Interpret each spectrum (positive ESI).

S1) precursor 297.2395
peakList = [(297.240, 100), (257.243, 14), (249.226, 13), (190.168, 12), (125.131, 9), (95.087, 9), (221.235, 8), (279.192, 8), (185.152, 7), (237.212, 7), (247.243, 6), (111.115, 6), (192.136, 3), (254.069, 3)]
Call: The ion is C18H33O3+. This scan alone may not settle the call. tR 405 s.

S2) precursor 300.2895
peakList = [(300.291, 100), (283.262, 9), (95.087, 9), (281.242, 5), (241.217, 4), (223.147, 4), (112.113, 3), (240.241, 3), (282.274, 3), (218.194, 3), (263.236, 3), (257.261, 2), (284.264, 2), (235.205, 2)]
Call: [M+H]+ of C18H37NO2; a weak lead is Palmitoylethanolamide, CCCCCCCCCCCCCCCC(=O)NCCO or something close to it. tR 406 s.

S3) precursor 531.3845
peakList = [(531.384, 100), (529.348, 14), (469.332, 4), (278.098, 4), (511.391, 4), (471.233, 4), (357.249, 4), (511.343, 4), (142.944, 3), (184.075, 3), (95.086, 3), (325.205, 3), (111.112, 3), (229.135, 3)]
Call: Ion formula probably C27H56NaO8+. Another ion of the same compound would help confirm this. tR 406 s.

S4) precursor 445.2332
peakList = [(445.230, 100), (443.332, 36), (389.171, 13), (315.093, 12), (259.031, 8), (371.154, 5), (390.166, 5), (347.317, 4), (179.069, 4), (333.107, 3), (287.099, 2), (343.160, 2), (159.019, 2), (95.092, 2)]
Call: Ion formula probably C20H39NaO7P+. Another ion of the same compound would help confirm this. tR 407 s.

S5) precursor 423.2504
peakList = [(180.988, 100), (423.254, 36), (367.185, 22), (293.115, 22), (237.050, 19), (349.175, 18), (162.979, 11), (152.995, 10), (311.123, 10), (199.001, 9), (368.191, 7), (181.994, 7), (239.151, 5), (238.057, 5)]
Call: [M+H]+ of C20H39O7P, probably dibutyl 2-dibutoxyphosphorylbutanedioate, CCCCOC(=O)CC(C(=O)OCCCC)P(=O)(OCCCC)OCCCC. (p = 0.75). tR 408 s.
Chance of each structure for C20H39O7P [M+H]+: dibutyl 2-dibutoxyphosphorylbutanedioate, CCCCOC(=O)CC(C(=O)OCCCC)P(=O)(OCCCC)OCCCC: 75%; something else: 25%
Fragment ions: 423.254 C20H40O7P+ (precursor); 367.185 C16H32O7P+; 349.175 C16H30O6P+; 311.123 C12H24O7P+; 293.115 C12H22O6P+; 237.050 C8H14O6P+; 180.988 C4H6O6P+; 162.979 C4H4O5P+; 152.995 C3H6O5P+

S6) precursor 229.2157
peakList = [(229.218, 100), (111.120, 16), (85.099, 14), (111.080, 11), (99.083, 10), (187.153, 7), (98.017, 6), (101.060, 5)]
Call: Ion C14H29O2+, likely [M+H]+ of C14H28O2; structure open. tR 408 s.

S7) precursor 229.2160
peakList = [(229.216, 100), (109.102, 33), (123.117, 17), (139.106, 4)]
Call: Ion C14H29O2+, likely [M+H]+ of C14H28O2; structure open. (p = 0.77). tR 409 s.
Chance of each structure for C14H28O2 [M+H]+: 1-(1-ethoxy-4-methylcyclohexyl)-3-methylbutan-1-ol, CCOC1(C(O)CC(C)C)CCC(C)CC1: 15%; 1-(1-ethoxy-3-methylcyclohexyl)-3-methylbutan-1-ol, CCOC1(C(O)CC(C)C)CCCC(C)C1: 3%; something else: 82%
Fragment ions: 229.216 C14H29O2+ (precursor); 123.117 C9H15+; 109.102 C8H13+

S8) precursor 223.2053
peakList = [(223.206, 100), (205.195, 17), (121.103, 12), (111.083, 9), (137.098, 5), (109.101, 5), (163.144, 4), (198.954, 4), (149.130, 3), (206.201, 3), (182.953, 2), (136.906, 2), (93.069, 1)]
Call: Ion C15H27O+, likely [M+H]+ of C15H26O; structure open. tR 410 s.

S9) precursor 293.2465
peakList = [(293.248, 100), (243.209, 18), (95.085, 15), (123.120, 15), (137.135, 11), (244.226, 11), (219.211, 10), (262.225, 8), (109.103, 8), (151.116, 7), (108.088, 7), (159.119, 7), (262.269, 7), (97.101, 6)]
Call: Ion C19H33O2+, likely [M+H]+ of C19H32O2; structure open. tR 410 s.

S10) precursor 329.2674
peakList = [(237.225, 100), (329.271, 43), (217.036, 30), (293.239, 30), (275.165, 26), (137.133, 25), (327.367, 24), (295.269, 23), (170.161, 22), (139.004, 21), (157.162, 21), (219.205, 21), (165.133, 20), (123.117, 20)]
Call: The ion is C19H37O4+. This scan alone may not settle the call. Much of the strong signal is not assigned to this ion. tR 410 s.

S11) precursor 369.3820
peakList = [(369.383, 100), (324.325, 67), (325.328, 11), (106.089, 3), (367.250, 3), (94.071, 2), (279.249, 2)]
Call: [M+H]+ of C23H48N2O; a weak lead is Stearamidopropyl dimethylamine, CCCCCCCCCCCCCCCCCC(=O)NCCCN(C)C or something close to it. This scan alone may not settle the call. (p = 0.63). tR 411 s.
Chance of each structure for C23H48N2O [M+H]+: Stearamidopropyl dimethylamine, CCCCCCCCCCCCCCCCCC(=O)NCCCN(C)C: 63%; N-[3-(dimethylamino)propyl]-16-methylheptadecanamide, CC(C)CCCCCCCCCCCCCCC(=O)NCCCN(C)C: 5%; something else: 32%
Fragment ions: 369.383 C23H49N2O+ (precursor); 324.325 C21H42NO+

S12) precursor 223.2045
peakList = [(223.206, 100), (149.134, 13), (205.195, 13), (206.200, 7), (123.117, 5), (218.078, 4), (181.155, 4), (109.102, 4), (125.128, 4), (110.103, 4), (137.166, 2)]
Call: The ion is C15H27O+. This scan alone may not settle the call. tR 411 s.

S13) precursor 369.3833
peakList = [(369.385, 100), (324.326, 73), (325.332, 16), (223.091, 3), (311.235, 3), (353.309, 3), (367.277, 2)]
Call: Ion C23H49N2O+, likely [M+H]+ of C23H48N2O; structure open. (p = 0.89). tR 411 s.
Chance of each structure for C23H48N2O [M+H]+: Stearamidopropyl dimethylamine, CCCCCCCCCCCCCCCCCC(=O)NCCCN(C)C: 46%; N-[3-(dimethylamino)propyl]-16-methylheptadecanamide, CC(C)CCCCCCCCCCCCCCC(=O)NCCCN(C)C: 14%; something else: 40%
Fragment ions: 369.385 C23H49N2O+ (precursor); 324.326 C21H42NO+

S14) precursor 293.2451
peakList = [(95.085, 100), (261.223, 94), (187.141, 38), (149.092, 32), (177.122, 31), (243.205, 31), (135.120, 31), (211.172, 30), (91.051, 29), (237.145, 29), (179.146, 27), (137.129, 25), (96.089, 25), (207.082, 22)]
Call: The ion is C19H33O2+. This scan alone may not settle the call. tR 412 s.

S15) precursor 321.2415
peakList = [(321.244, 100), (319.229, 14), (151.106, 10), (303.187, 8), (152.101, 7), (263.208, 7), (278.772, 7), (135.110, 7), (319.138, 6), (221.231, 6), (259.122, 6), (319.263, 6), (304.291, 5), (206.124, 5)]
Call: The ion is C20H33O3+. This scan alone may not settle the call. tR 412 s.

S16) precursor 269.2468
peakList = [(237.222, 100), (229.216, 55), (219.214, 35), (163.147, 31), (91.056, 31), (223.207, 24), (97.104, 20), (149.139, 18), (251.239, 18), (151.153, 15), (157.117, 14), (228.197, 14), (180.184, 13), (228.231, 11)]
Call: Ion C17H33O2+, likely [M+H]+ of C17H32O2; structure open. tR 412 s.

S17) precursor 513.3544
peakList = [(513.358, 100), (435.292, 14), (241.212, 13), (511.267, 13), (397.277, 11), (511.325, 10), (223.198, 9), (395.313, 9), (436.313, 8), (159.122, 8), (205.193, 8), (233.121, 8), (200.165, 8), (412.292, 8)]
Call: Ion formula probably C30H50NaO5+. This scan alone may not settle the call. tR 412 s.

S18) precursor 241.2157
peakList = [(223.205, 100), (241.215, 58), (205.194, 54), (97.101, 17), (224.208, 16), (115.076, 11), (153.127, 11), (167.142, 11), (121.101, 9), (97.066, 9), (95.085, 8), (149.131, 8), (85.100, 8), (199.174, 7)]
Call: Ion C15H29O2+, likely [M+H]+ of C15H28O2; structure open. (p = 0.89). tR 413 s.
Fragment ions: 241.215 C15H29O2+ (precursor); 223.205 C15H27O+; 205.194 C15H25+; 167.142 C11H19O+; 153.127 C10H17O+; 121.101 C9H13+; 115.076 C6H11O2+; 97.101 C7H13+; 97.066 C6H9O+; 95.085 C7H11+; 85.100 C6H13+

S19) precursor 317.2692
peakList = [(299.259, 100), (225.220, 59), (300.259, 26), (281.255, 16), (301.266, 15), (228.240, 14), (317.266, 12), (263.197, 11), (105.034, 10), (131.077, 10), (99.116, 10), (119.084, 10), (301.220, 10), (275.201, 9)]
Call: Ion C18H37O4+, likely [M+H]+ of C18H36O4; structure open. (p = 0.78). tR 413 s.
Fragment ions: 317.266 C18H37O4+ (precursor); 299.259 C18H35O3+; 225.220 C15H29O+; 119.084 C9H11+; 99.116 C7H15+

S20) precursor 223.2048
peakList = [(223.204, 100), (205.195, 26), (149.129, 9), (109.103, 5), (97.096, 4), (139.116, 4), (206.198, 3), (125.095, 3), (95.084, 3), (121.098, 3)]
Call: The ion is C15H27O+. This scan alone may not settle the call. tR 414 s.

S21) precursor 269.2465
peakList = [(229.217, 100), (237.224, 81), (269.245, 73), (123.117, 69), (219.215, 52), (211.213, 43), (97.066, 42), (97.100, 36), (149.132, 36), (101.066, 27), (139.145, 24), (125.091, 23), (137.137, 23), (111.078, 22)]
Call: Ion C17H33O2+, likely [M+H]+ of C17H32O2; structure open. Much of the strong signal is not assigned to this ion. tR 416 s.

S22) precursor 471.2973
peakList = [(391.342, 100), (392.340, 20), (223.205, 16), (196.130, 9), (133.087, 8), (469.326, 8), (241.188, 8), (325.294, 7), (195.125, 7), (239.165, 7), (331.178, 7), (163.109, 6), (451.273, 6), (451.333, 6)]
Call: [M+H]+ of C22H46O8S; a weak lead is CCCCCCCCCCCCCCOCCOCCOCCOCCOS(=O)(=O)O or something close to it. Class: Organic sulfuric acids and derivatives. This scan alone may not settle the call. (p = 0.66). tR 416 s.
Chance of each structure for C22H46O8S [M+H]+: CCCCCCCCCCCCCCOCCOCCOCCOCCOS(=O)(=O)O: 66%; something else: 34%
Fragment ions: 391.342 C22H47O5+; 325.294 C21H41S+; 239.165 C14H23O3+; 223.205 C15H27O+; 133.087 C6H13O3+

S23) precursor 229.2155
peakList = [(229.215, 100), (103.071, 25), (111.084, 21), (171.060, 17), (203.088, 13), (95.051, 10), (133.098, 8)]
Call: Ion formula probably C14H29O2+. Possibly formed in the source. tR 417 s.

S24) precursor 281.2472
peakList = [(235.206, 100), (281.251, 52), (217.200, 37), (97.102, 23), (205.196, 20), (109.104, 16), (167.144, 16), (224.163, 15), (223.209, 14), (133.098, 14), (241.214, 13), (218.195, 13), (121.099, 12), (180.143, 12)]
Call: Mass differences fit C2H6O to 235.206. Fragments with one fitting formula: 97.102 C7H13+. tR 417 s.

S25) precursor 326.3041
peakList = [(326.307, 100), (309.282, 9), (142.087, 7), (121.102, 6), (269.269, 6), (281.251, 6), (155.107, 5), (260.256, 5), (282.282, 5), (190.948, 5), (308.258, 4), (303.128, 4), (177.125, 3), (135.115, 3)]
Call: The ion is C20H40NO2+. tR 417 s.

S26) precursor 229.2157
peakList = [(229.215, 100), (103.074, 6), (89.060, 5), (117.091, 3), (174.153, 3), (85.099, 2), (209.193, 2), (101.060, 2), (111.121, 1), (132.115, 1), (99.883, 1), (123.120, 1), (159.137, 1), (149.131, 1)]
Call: The ion is C14H29O2+. This scan alone may not settle the call. tR 418 s.

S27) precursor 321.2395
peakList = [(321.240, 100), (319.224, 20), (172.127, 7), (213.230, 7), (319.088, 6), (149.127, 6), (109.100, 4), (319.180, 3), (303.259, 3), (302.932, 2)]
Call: Ion formula probably C20H33O3+. This scan alone may not settle the call. tR 419 s.

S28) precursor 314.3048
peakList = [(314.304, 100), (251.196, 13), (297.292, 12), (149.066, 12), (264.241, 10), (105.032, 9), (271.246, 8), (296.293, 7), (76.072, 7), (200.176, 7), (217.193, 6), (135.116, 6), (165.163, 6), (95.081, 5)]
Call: Ion C19H40NO2+, likely [M+H]+ of C19H39NO2; structure open. tR 419 s.

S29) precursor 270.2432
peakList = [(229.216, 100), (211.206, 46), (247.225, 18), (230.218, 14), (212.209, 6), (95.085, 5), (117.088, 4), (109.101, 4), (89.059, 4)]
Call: Ion formula probably C16H32NO2+. (p = 0.84). tR 420 s.
Fragment ions: 229.216 C14H29O2+; 211.206 C14H27O+; 95.085 C7H11+

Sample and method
Organism or sample type: Homo sapiens
MS platform: maXis
Study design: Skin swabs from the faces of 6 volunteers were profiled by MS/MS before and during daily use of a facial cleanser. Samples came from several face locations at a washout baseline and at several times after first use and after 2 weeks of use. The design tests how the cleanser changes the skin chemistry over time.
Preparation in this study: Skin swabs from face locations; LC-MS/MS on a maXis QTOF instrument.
Sample metadata: time: day 1, 24 hours after first use; material: facial skin swab; treatment: Colgate facial cleanser
Study: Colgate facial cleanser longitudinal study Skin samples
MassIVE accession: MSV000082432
